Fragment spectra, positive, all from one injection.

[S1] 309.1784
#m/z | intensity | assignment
130.0499 | 0.01 | 
136.0618 | 0.40 | 
144.1019 | 0.01 | 
166.0838 | 1.00 | C7H13NNaO2+
167.0873 | 0.04 | 
246.1128 | 0.02 | 
268.1042 | 0.04 | 
309.1782 | 0.16 | precursor
Assignment: Ion formula probably C14H26N2NaO4+. Retention time: 17 s.

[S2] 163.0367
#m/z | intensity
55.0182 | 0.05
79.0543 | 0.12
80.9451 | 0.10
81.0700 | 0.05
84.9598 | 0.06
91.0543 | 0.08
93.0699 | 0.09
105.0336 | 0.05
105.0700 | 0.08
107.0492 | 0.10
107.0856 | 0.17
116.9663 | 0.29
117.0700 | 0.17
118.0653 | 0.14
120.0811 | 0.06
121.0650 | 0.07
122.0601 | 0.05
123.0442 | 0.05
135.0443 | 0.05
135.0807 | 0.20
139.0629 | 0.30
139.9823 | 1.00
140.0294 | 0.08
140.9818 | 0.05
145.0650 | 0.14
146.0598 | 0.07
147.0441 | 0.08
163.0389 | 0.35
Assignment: Composition C7H8NaO3+; not identified further. Another ion of the same compound would help confirm this. Much of the strong signal is not assigned to this ion. Retention time: 71 s.

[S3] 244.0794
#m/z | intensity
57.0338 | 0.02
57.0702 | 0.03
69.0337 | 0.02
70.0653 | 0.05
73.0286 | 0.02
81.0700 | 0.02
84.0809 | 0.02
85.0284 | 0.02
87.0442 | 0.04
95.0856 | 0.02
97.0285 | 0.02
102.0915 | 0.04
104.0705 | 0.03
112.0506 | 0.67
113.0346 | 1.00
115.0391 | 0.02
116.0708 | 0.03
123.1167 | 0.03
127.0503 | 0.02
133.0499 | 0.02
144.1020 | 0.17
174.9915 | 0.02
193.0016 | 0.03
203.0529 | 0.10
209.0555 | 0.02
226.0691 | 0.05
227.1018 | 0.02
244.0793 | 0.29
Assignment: Composition C8H15NNaO6+; not identified further. This scan alone may not settle the call. Retention time: 19 s.

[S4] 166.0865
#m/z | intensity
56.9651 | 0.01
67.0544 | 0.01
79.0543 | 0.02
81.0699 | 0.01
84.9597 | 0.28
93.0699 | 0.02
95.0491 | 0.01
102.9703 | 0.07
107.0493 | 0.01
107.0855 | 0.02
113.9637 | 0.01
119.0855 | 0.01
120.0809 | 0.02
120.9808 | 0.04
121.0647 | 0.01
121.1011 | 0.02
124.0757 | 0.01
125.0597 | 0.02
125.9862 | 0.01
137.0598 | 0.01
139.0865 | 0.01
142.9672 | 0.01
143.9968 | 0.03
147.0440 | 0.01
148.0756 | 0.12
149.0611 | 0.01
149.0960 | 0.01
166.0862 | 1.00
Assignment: Composition C9H12NO2+; not identified further. Retention time: 47 s.

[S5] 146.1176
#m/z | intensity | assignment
60.0446 | 0.14 | C2H6NO+ (loss of C5H10O)
67.0418 | 0.11 | 
69.0700 | 0.27 | C5H9+ (loss of C2H7NO2)
72.0445 | 0.25 | C3H6NO+ (loss of C4H10O)
83.0491 | 0.04 | 
85.0285 | 0.03 | 
86.0603 | 0.05 | C4H8NO+ (loss of C3H8O)
86.0965 | 0.76 | C5H12N+ (loss of C2H4O2)
87.0805 | 0.11 | C5H11O+ (loss of C2H5NO)
87.0999 | 0.03 | 
91.0541 | 0.10 | 
99.0439 | 0.04 | 
100.0756 | 0.05 | C5H10NO+ (loss of C2H6O)
100.1121 | 0.06 | C6H14N+ (loss of CH2O2)
104.0706 | 0.04 | 
104.1070 | 0.39 | C5H14NO+ (loss of C2H2O)
105.0700 | 0.07 | 
117.0699 | 0.03 | 
118.0652 | 1.00 | 
119.0494 | 0.07 | 
119.0685 | 0.08 | 
119.0855 | 0.06 | 
122.0194 | 0.03 | 
123.9644 | 0.09 | 
124.0150 | 0.05 | 
128.0701 | 0.04 | 
128.1071 | 0.38 | C7H14NO+ (loss of H2O)
146.1174 | 0.19 | precursor
Assignment: Composition C7H16NO2+; not identified further. Retention time: 33 s.

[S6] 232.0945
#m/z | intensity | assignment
55.0546 | 0.01 | 
69.0699 | 0.01 | C5H9+
72.0808 | 0.13 | C4H10N+
73.0843 | 0.01 | 
74.0602 | 0.01 | 
85.0284 | 0.01 | 
86.0964 | 0.31 | C5H12N+
87.0998 | 0.03 | 
97.0650 | 0.01 | 
99.0552 | 0.01 | 
100.1122 | 0.04 | 
107.0490 | 0.01 | C7H7O+
118.0858 | 0.01 | 
130.1227 | 0.01 | 
132.1021 | 0.01 | 
142.1227 | 0.01 | 
151.0729 | 0.01 | C7H12NaO2+ (loss of C4H3NO)
177.0905 | 0.01 | 
179.0702 | 0.02 | C10H11O3+ (loss of CH4NNa)
185.1647 | 0.01 | 
187.0755 | 0.01 | 
191.0705 | 0.01 | 
203.0699 | 0.01 | 
205.0837 | 0.01 | 
214.1437 | 0.01 | 
232.0945 | 1.00 | precursor
Assignment: Ion C11H15NNaO3+, likely [M+Na]+ of C11H15NO3; structure open. Another ion of the same compound would help confirm this. Retention time: 46 s.

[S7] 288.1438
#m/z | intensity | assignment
69.0337 | 0.07 | C4H5O+
81.0699 | 0.05 | C6H9+
90.9769 | 0.05 | 
93.0698 | 0.04 | C7H9+
113.0597 | 0.92 | C6H9O2+
114.0629 | 0.08 | 
130.0652 | 0.06 | 
133.1015 | 0.06 | C10H13+
139.0391 | 0.05 | C7H7O3+
141.0549 | 0.04 | 
152.0708 | 0.04 | 
158.0602 | 0.07 | C10H8NO+
159.0634 | 0.03 | 
165.0547 | 0.41 | 
166.0582 | 0.05 | 
167.0702 | 0.06 | C9H11O3+
175.0863 | 0.04 | 
179.0701 | 0.04 | C10H11O3+
183.0654 | 0.47 | C9H11O4+
208.0339 | 0.04 | 
219.1021 | 0.04 | 
231.1022 | 0.04 | 
232.1091 | 0.04 | 
233.1155 | 0.03 | 
243.0865 | 1.00 | C11H15O6+ (loss of C2H7N)
244.0889 | 0.06 | 
269.0814 | 0.04 | 
271.0600 | 0.07 | 
Assignment: Ion formula probably C13H22NO6+. Retention time: 56 s.

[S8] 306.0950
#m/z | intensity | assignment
81.0701 | 0.01 | 
109.0650 | 0.01 | 
113.0597 | 0.06 | C6H9O2+
114.0632 | 0.03 | 
133.1011 | 0.01 | 
137.0599 | 0.02 | 
155.0316 | 0.01 | 
165.0546 | 0.03 | 
174.0527 | 1.00 | C8H9NNaO2+
175.0560 | 0.05 | 
178.0973 | 0.01 | 
188.0709 | 0.01 | 
247.0583 | 0.04 | 
265.0686 | 0.16 | C11H14NaO6+ (loss of C2H3N)
266.0719 | 0.01 | 
276.9960 | 0.01 | 
287.1644 | 0.06 | 
288.1669 | 0.02 | 
306.0949 | 0.58 | precursor
Assignment: Ion formula probably C13H17NNaO6+. Another ion of the same compound would help confirm this. Retention time: 93 s.

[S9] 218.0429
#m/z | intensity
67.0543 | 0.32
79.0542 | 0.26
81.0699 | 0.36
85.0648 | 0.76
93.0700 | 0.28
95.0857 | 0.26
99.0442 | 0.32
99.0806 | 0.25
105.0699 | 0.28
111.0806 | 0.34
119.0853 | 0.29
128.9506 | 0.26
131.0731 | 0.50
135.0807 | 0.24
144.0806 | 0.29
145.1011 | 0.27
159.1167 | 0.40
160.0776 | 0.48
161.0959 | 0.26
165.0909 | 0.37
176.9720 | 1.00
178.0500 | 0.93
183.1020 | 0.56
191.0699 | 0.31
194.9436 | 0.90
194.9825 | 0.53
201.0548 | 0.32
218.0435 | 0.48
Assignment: Composition C9H9NNaO4+; not identified further. This scan alone may not settle the call. Retention time: 79 s.

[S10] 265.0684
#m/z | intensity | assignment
67.0544 | 0.06 | C5H7+
69.0700 | 0.10 | C5H9+
81.0699 | 0.11 | C6H9+
83.0856 | 0.08 | C6H11+
95.0856 | 0.11 | C7H11+
97.1012 | 0.07 | C7H13+
99.0442 | 0.08 | C5H7O2+
105.0699 | 0.05 | C8H9+
107.0858 | 0.05 | C8H11+
109.1013 | 0.09 | C8H13+
120.0576 | 0.14 | C8H8O+•
121.1012 | 0.08 | 
123.1171 | 0.05 | 
135.1169 | 0.05 | 
139.0391 | 0.10 | C7H7O3+
142.1227 | 0.04 | 
168.0782 | 0.29 | C9H12O3+•
202.0389 | 0.05 | 
203.1065 | 0.09 | 
219.0660 | 0.05 | 
220.0494 | 0.07 | 
223.0690 | 0.05 | 
232.1544 | 0.32 | 
233.1577 | 0.06 | 
246.1719 | 0.05 | 
247.0589 | 0.10 | 
247.2425 | 0.09 | 
265.0687 | 1.00 | precursor
Assignment: Ion C11H14NaO6+, likely [M+Na]+ of C11H14O6; structure open. Retention time: 43 s.

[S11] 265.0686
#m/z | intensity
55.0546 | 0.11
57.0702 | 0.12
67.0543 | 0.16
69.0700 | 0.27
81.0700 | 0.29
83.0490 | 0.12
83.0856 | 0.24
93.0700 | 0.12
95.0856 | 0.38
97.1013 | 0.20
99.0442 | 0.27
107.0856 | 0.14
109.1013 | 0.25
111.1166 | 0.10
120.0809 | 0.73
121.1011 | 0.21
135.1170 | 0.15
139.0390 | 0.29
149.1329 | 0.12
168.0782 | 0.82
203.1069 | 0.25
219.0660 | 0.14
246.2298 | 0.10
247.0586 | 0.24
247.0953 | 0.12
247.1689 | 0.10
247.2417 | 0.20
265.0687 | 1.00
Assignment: Losses from the precursor: H2O to 247.0586. Fragments with one fitting formula: 139.0390 C7H7O3+, 109.1013 C8H13+, 107.0856 C8H11+, 99.0442 C5H7O2+, 97.1013 C7H13+, 95.0856 C7H11+, 93.0700 C7H9+, 83.0856 C6H11+, 83.0490 C5H7O+, 81.0700 C6H9+, 69.0700 C5H9+, 67.0543 C5H7+, 57.0702 C4H9+, 55.0546 C4H7+. No formula scored well. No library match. Retention time: 82 s.

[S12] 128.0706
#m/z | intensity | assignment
55.0546 | 0.17 | C4H7+ (loss of C2H3NO2)
56.0498 | 0.08 | C3H6N+ (loss of C3H4O2)
57.0338 | 0.07 | C3H5O+ (loss of C3H5NO)
67.0544 | 0.09 | C5H7+ (loss of CH3NO2)
69.0336 | 0.10 | C4H5O+ (loss of C2H5NO)
69.0699 | 0.16 | C5H9+ (loss of CHNO2)
71.0492 | 0.09 | C4H7O+ (loss of C2H3NO)
81.0335 | 0.09 | C5H5O+ (loss of CH5NO)
81.0700 | 0.19 | 
82.0652 | 0.41 | C5H8N+ (loss of CH2O2)
83.0491 | 0.31 | C5H7O+ (loss of CH3NO)
83.0855 | 0.12 | 
84.0444 | 0.47 | C4H6NO+ (loss of C2H4O)
84.0809 | 0.07 | C5H10N+ (loss of CO2)
85.0505 | 0.07 | 
85.0649 | 0.08 | C5H9O+ (loss of HNCO)
86.0601 | 0.25 | C4H8NO+ (loss of C2H2O)
86.0964 | 0.14 | 
96.0079 | 0.11 | 
100.0757 | 0.25 | C5H10NO+ (loss of CO)
109.0279 | 0.16 | 
109.0391 | 0.26 | 
109.0646 | 0.07 | 
110.0237 | 1.00 | 
110.0601 | 0.27 | C6H8NO+ (loss of H2O)
111.0271 | 0.12 | 
111.0441 | 0.31 | C6H7O2+ (loss of NH3)
128.0702 | 1.00 | precursor
Assignment: Composition C6H10NO2+; not identified further. Retention time: 33 s.

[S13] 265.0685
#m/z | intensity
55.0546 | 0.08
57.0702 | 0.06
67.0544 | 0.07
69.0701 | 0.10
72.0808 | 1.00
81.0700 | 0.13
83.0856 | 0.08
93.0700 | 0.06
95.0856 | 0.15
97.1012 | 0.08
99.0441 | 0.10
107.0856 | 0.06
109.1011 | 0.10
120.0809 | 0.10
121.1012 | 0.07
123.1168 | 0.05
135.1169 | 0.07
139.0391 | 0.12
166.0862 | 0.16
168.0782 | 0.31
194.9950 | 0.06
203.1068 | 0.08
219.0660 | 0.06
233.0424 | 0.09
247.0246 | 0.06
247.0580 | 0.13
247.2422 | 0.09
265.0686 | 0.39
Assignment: Losses from the precursor: H2O to 247.0580. Fragments with one fitting formula: 139.0391 C7H7O3+, 109.1011 C8H13+, 107.0856 C8H11+, 99.0441 C5H7O2+, 97.1012 C7H13+, 95.0856 C7H11+, 93.0700 C7H9+, 83.0856 C6H11+, 81.0700 C6H9+, 72.0808 C4H10N+, 69.0701 C5H9+, 67.0544 C5H7+, 57.0702 C4H9+, 55.0546 C4H7+. Formula candidates: C9H17N2O3S2+ (score 0.47, explains 84%). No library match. Retention time: 114 s.

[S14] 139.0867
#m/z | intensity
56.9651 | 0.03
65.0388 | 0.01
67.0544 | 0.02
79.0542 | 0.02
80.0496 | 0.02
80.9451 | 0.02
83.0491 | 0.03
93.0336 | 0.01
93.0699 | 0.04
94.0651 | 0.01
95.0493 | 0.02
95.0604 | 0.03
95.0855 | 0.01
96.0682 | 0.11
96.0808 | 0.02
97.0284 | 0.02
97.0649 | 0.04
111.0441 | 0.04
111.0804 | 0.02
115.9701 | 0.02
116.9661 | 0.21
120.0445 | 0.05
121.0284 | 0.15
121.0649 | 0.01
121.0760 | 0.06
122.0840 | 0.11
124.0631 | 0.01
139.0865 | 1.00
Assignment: Composition C7H11N2O+; not identified further. Retention time: 55 s.

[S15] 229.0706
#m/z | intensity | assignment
57.0338 | 0.02 | 
67.0544 | 0.06 | C5H7+
70.0652 | 0.03 | 
81.0335 | 0.02 | 
81.0699 | 0.03 | 
84.0808 | 0.04 | 
86.0964 | 0.06 | 
95.0492 | 0.02 | 
95.0857 | 0.03 | 
109.1012 | 0.11 | 
116.0708 | 0.02 | 
119.0860 | 0.02 | 
123.0443 | 0.04 | 
130.0865 | 0.02 | 
147.1168 | 0.03 | 
151.0390 | 0.02 | 
151.0868 | 0.02 | 
166.0497 | 0.08 | 
168.0646 | 0.02 | 
169.0496 | 1.00 | C8H9O4+ (loss of C2H4O2)
170.0533 | 0.04 | 
170.0809 | 0.02 | 
173.1174 | 0.03 | 
185.0443 | 0.02 | 
189.0438 | 0.02 | 
193.0981 | 0.02 | 
207.0545 | 0.02 | 
229.0699 | 0.31 | precursor
Assignment: Ion C10H13O6+, likely [M+H]+ of C10H12O6; structure open. Retention time: 28 s.

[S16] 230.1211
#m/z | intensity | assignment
57.0338 | 0.03 | 
57.0703 | 0.04 | 
67.0544 | 0.09 | C5H7+
72.0809 | 0.03 | 
81.0700 | 0.05 | C6H9+
83.0856 | 0.03 | 
86.0965 | 0.03 | 
93.0699 | 0.03 | 
95.0858 | 0.04 | 
97.0649 | 0.03 | 
105.0701 | 0.03 | 
109.1013 | 0.13 | C8H13+
111.0442 | 0.03 | 
121.0649 | 1.00 | C8H9O+
122.0683 | 0.05 | 
125.0598 | 0.03 | 
130.0862 | 0.05 | C6H12NO2+
147.1172 | 0.03 | 
149.0599 | 0.03 | 
151.0733 | 0.04 | 
153.0549 | 0.03 | 
165.0905 | 0.04 | 
167.0703 | 0.23 | 
168.0737 | 0.05 | 
170.0814 | 0.03 | 
173.1173 | 0.04 | 
193.0861 | 0.10 | 
194.0893 | 0.04 | 
Assignment: Ion formula probably C11H20NO2S+. Retention time: 94 s.

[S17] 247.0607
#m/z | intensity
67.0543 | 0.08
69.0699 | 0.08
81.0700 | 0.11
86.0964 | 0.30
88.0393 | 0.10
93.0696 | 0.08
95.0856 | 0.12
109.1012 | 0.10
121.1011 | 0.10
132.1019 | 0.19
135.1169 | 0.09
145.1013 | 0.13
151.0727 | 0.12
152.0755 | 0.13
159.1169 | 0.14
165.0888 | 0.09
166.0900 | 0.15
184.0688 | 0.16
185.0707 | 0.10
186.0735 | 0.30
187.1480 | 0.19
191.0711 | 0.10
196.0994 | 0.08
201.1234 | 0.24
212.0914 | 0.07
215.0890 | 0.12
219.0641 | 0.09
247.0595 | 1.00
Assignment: Fragments with one fitting formula: 93.0696 C7H9+, 88.0393 C3H6NO2+, 86.0964 C5H12N+, 67.0543 C5H7+. Often a marker: 86.0964 (leucine or isoleucine immonium); isomers are possible. No formula scored well. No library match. Retention time: 39 s.

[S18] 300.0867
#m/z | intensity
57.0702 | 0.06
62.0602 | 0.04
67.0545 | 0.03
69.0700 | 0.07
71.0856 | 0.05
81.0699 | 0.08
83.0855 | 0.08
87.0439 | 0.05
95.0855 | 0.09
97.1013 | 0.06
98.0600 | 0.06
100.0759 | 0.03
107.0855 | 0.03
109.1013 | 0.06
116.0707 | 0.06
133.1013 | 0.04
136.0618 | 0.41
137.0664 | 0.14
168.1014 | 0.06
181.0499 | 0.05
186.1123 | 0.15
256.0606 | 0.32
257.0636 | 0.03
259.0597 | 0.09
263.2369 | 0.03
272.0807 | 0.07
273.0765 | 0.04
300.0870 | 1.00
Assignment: Ion formula probably C16H14NO5+. This scan alone may not settle the call. Retention time: 53 s.

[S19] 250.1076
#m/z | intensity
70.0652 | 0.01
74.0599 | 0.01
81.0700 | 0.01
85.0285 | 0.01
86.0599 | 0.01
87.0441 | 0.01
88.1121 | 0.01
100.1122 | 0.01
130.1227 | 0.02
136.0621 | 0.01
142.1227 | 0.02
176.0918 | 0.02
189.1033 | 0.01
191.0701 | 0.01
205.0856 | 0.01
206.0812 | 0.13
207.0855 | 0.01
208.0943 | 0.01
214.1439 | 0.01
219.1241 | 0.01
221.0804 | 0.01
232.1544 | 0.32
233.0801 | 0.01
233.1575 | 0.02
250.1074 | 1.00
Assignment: Composition C13H16NO4+; not identified further. This scan alone may not settle the call. Retention time: 30 s.

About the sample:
Organism or sample type: Alternaria
Acquired on: Q Exactive
Preparation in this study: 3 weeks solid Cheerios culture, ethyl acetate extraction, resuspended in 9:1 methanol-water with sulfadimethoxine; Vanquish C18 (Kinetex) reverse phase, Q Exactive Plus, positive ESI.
Material: fungal culture extract
Extract: ethyl acetate
Method: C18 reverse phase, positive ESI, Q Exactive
Time: 3 weeks
Project: Chemical and Genetic Fungal Diversity
Keywords: LCMS, ALTERNARIA
Accession: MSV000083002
